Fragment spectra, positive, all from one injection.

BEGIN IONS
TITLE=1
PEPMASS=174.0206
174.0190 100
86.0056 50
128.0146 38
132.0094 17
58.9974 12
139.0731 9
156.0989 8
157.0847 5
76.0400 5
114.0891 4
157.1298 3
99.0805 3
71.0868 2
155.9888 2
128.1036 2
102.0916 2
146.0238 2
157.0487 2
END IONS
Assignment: Losses from the precursor: CH2O2 to 128.0146. Small ions: 76.0400 C2H6NO2+. Observed at 0.4 min.

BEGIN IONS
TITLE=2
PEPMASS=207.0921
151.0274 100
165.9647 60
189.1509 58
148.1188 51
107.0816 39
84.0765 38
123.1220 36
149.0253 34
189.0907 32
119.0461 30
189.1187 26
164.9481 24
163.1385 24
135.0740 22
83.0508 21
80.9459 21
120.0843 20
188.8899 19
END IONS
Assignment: Not annotated. Observed at 0.1 min.

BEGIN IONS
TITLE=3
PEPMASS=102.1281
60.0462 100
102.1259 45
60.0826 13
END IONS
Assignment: Best ion formula, uncertain: C6H16N+. Observed at 0.1 min.

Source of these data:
Organism: Mus musculus
Material: sciatic nerve
Strain: C57BL/6
Time: 16 weeks of age
Treatment: high-fat diet
Dataset: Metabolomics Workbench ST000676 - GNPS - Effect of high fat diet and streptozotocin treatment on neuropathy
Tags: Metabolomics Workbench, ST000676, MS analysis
